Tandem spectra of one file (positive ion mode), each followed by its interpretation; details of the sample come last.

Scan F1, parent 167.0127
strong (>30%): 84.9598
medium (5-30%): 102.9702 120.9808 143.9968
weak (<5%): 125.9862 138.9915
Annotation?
Likely inorganic or metal-containing ion. tR 7.3 min.

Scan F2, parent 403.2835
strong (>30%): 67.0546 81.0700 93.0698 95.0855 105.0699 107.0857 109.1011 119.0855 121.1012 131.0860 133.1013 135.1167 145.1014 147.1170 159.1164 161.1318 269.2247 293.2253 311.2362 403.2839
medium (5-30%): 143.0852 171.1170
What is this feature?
Probably MG 22:6, C25H38O4, as [M+H]+. tR 7.3 min.
Peak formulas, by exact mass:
67.0546 C5H7+
81.0700 C6H9+
93.0698 C7H9+
95.0855 C7H11+
105.0699 C8H9+
107.0857 C8H11+
109.1011 C8H13+
119.0855 C9H11+
121.1012 C9H13+
131.0860 C10H11+
133.1013 C10H13+
135.1167 C10H15+
143.0852 C11H11+
145.1014 C11H13+
147.1170 C11H15+
159.1164 C12H15+
161.1318 C12H17+
171.1170 C13H15+
311.2362 C22H31O+ (loss of C3H8O3)
403.2839 precursor

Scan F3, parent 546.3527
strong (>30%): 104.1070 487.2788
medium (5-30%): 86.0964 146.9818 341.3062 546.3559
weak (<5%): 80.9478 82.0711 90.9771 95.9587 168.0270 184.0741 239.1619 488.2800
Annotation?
C26H54NNaO7P+; most likely C26H54NO7P as [M+Na]+. No structure assigned. tR 7.3 min.
Peak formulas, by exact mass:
86.0964 C5H12N+
104.1070 C5H14NO+
146.9818 C2H5NaO4P+
341.3062 C21H41O3+
487.2788 C23H45NaO7P+ (loss of C3H9N)
546.3559 precursor

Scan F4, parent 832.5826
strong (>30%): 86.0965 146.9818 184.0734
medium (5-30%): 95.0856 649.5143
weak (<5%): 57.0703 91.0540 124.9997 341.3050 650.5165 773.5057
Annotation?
Tentative composition C46H84NNaO8P+. tR 7.3 min.
Peak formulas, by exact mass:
86.0965 C5H12N+
95.0856 C7H11+
146.9818 C2H5NaO4P+

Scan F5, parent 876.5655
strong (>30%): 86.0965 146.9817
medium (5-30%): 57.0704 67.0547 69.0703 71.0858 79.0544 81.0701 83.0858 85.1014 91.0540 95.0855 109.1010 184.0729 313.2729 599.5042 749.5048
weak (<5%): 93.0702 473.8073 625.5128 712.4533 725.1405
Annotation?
By mass alone: 109.1010 C8H13+, 95.0855 C7H11+, 91.0540 C7H7+, 86.0965 C5H12N+, 85.1014 C6H13+, 83.0858 C6H11+, 81.0701 C6H9+, 79.0544 C6H7+, 71.0858 C5H11+, 69.0703 C5H9+, 67.0547 C5H7+, 57.0704 C4H9+. tR 7.3 min.

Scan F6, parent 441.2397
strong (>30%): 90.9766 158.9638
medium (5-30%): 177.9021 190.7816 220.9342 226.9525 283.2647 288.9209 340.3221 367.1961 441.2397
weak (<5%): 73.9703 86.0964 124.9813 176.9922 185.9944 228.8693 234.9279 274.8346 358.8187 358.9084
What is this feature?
Tentative composition C25H38KO4+. Another ion of the same compound would help confirm this. Much of the strong signal is not assigned to this ion. tR 7.3 min.

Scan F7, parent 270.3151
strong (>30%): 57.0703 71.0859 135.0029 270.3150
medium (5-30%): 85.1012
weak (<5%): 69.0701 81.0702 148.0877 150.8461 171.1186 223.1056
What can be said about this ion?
The ion is C18H40N+. tR 7.3 min.
Peak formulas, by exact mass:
57.0703 C4H9+
69.0701 C5H9+
71.0859 C5H11+
85.1012 C6H13+
270.3150 precursor

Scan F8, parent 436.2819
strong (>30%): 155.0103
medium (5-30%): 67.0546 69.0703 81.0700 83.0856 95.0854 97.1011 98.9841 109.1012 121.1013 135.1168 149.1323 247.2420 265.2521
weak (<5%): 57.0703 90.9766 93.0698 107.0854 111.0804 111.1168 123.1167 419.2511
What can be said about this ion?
Tentative composition C21H43NO6P+. Class: Glycerophospholipids. tR 7.4 min.
Peak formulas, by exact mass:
67.0546 C5H7+
69.0703 C5H9+
81.0700 C6H9+
83.0856 C6H11+
95.0854 C7H11+
97.1011 C7H13+
98.9841 H4O4P+
109.1012 C8H13+
121.1013 C9H13+
123.1167 C9H15+
135.1168 C10H15+
149.1323 C11H17+
155.0103 C3H8O5P+
247.2420 C18H31+
265.2521 C18H33O+
